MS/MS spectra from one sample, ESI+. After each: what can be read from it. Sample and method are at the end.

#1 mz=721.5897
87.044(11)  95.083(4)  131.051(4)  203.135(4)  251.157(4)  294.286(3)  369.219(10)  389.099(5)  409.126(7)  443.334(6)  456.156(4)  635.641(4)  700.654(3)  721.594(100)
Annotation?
Tentative composition C51H77O2+. A better scan would help confirm this. Elutes at 209 s.

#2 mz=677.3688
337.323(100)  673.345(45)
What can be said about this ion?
Tentative composition C41H49N4O5+. A better scan would help confirm this. Elutes at 209 s.

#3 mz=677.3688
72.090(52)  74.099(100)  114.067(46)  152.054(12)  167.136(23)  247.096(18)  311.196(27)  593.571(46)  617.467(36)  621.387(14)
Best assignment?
Tentative composition C41H49N4O5+. A better scan would help confirm this. Elutes at 209 s.

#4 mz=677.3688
57.071(100)[C4H9+]  59.048(69)[C3H7O+]  74.095(19)[C4H12N+]  175.057(67)  223.128(15)[C8H19N2O5+]  298.280(50)  337.330(62)  339.087(39)[C20H11N4O2+]  340.257(29)[C18H34N3O3+]  395.096(25)  397.121(27)[C24H17N2O4+]  411.014(17)  468.941(6)  634.404(39)
Best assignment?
Tentative composition C41H49N4O5+. A better scan would help confirm this. Elutes at 209 s.

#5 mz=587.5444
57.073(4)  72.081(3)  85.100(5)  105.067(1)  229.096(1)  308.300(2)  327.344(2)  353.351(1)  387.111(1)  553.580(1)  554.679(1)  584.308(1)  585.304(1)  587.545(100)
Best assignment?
Composition C36H72N2NaO2+; not identified further. This ion alone may not settle the call. Elutes at 209 s.

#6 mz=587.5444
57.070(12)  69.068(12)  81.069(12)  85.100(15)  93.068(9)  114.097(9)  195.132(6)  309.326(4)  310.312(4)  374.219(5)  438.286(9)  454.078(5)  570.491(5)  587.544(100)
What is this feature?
Tentative composition C36H72N2NaO2+. This ion alone may not settle the call. Elutes at 210 s.

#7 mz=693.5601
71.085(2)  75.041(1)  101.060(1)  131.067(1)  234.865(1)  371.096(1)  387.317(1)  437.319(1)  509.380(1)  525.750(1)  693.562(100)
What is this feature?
Tentative composition C40H78NaO7+. A better scan would help confirm this. Elutes at 215 s.

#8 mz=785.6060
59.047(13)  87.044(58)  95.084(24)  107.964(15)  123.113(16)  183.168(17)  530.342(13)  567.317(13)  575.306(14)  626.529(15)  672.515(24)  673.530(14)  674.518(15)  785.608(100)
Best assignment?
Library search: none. Formula: undetermined. Fragments with one fitting formula: 87.044 C4H7O2+. Elutes at 216 s.

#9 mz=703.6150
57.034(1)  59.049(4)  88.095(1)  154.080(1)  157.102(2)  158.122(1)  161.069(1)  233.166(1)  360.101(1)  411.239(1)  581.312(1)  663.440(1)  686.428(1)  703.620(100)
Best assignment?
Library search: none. Formula: undetermined. Fragments with one fitting formula: 59.049 C3H7O+, 57.034 C3H5O+. Elutes at 218 s.

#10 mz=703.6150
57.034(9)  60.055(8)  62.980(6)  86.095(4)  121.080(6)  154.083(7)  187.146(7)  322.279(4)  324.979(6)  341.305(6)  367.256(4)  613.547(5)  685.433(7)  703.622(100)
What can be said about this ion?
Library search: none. Formula: undetermined. Fragments with one fitting formula: 86.095 C5H12N+, 57.034 C3H5O+. Commonly read as 86.095 (leucine or isoleucine immonium), though other structures fit. Elutes at 219 s.

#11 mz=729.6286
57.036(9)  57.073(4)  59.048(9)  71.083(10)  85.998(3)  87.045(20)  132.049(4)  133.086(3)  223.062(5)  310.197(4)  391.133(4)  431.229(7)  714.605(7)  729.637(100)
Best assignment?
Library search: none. Formula: undetermined. Fragments with one fitting formula: 87.045 C4H7O2+, 59.048 C3H7O+. Elutes at 219 s.

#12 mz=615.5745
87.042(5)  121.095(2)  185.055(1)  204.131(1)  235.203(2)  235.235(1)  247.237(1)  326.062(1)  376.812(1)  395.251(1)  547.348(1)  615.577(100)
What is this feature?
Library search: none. Formula: undetermined. Fragments with one fitting formula: 121.095 C4H13N2O2+, 87.042 C4H7O2+. Elutes at 221 s.

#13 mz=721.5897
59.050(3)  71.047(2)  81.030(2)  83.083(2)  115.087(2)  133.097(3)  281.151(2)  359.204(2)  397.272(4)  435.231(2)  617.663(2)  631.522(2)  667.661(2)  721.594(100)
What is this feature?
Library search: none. Formula: undetermined. Fragments with one fitting formula: 115.087 C5H11N2O+, 59.050 C3H7O+. Elutes at 222 s.

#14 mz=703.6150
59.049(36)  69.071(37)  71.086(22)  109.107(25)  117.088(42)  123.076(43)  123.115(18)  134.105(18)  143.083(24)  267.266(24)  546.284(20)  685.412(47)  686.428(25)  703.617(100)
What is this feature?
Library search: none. Formula: undetermined. Fragments with one fitting formula: 71.086 C5H11+, 69.071 C5H9+, 59.049 C3H7O+. Elutes at 222 s.

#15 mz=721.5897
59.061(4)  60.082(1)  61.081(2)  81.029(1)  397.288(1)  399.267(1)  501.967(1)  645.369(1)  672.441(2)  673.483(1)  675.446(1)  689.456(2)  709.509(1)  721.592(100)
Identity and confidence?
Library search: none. Formula: undetermined. Fragments with one fitting formula: 60.082 C3H10N+, 59.061 C2H7N2+. Elutes at 224 s.

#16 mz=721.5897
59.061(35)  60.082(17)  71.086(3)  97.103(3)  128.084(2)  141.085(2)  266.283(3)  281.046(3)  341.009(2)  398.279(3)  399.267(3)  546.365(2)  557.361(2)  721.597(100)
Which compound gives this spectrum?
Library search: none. Formula: undetermined. Fragments with one fitting formula: 71.086 C5H11+, 60.082 C3H10N+, 59.061 C2H7N2+. Elutes at 224 s.

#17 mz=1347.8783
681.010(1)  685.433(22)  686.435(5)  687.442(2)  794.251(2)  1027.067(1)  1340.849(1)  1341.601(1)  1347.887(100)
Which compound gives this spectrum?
Composition C84H126NaO8P2+; not identified further. This ion alone may not settle the call. Elutes at 228 s.

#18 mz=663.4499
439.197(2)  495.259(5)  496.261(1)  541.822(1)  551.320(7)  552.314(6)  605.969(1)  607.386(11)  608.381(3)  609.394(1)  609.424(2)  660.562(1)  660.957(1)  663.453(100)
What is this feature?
Composition C42H64O4P+; not identified further. A better scan would help confirm this. Elutes at 229 s.

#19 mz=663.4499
57.068(5)  250.946(3)  439.201(9)[C26H32O4P+]  457.534(4)  495.262(18)[C30H40O4P+]  496.269(10)  497.265(3)  551.326(40)[C34H48O4P+]  552.334(12)  553.338(6)[C34H50O4P+]  607.388(83)[C38H56O4P+]  608.388(37)  609.389(13)  663.453(100)[precursor]
Annotation?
Likely Tris(2,4-di-tert-butylphenyl)phosphate, CC(C)(C)c1ccc(OP(=O)(Oc2ccc(C(C)(C)C)cc2C(C)(C)C)Oc2ccc(C(C)(C)C)cc2C(C)(C)C)c(C(C)(C)C)c1 (C42H63O4P, [M+H]+). Class: Organic phosphoric acids and derivatives. Elutes at 229 s.
Chance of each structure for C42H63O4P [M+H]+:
- 87% Tris(2,4-di-tert-butylphenyl)phosphate, CC(C)(C)c1ccc(OP(=O)(Oc2ccc(C(C)(C)C)cc2C(C)(C)C)Oc2ccc(C(C)(C)C)cc2C(C)(C)C)c(C(C)(C)C)c1
- 13% other

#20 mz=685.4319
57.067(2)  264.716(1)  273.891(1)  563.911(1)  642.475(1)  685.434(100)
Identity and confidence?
Composition C42H63NaO4P+; not identified further. This ion alone may not settle the call. Elutes at 229 s.

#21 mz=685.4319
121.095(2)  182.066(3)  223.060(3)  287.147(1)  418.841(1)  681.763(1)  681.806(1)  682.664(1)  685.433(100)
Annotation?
Composition C42H63NaO4P+; not identified further. This ion alone may not settle the call. Elutes at 229 s.

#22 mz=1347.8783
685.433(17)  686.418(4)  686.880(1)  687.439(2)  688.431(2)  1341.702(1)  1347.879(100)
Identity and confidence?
Composition C84H126NaO8P2+; not identified further. This ion alone may not settle the call. Elutes at 229 s.

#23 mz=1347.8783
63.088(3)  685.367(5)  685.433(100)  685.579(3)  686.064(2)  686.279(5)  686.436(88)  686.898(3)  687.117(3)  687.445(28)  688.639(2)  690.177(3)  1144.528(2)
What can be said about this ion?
Composition C84H126NaO8P2+; not identified further. This ion alone may not settle the call. Some main peaks are unassigned, so the spectrum may be mixed. Elutes at 230 s.

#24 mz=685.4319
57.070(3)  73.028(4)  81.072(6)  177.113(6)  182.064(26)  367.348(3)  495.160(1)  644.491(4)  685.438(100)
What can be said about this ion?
Composition C42H63NaO4P+; not identified further. This ion alone may not settle the call. Elutes at 231 s.

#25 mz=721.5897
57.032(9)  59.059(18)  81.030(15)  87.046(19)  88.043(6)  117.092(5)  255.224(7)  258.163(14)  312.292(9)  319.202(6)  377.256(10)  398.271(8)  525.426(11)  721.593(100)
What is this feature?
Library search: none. Formula: undetermined. Fragments with one fitting formula: 59.059 C2H7N2+, 57.032 C3H5O+. Elutes at 231 s.

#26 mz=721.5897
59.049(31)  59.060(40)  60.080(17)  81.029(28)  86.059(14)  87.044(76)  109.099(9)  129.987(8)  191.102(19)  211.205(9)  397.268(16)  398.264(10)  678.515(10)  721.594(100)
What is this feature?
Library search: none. Formula: undetermined. Fragments with one fitting formula: 87.044 C4H7O2+, 86.059 C4H8NO+, 60.080 C3H10N+, 59.060 C2H7N2+, 59.049 C3H7O+. Elutes at 232 s.

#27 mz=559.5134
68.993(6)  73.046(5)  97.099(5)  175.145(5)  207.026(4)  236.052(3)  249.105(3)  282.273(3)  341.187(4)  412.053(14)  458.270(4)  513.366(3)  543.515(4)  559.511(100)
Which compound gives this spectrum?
Composition C34H68N2NaO2+; not identified further. This ion alone may not settle the call. Elutes at 234 s.

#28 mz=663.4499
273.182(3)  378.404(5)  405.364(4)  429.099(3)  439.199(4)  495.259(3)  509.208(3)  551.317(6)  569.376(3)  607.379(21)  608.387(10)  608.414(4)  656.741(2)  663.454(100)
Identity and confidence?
Composition C42H64O4P+; not identified further. A better scan would help confirm this. Elutes at 234 s.

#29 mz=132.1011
53.038(2)  58.065(5)[C3H8N+]  59.073(14)  60.081(27)[C3H10N+]  62.928(2)  73.028(100)[C3H5O2+]  91.057(4)  104.105(3)  118.062(2)
Annotation?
Ion C6H14NO2+, likely [M+H]+ of C6H13NO2; structure open. Elutes at 237 s.

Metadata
Species: Antarctic bacteria
Acquired on: Agilent QTOF
Treatment: untreated control
Medium: YES
Title: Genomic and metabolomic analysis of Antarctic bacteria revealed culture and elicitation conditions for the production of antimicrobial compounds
Tags: Metabolome, Antarctic, Bacteria
Repository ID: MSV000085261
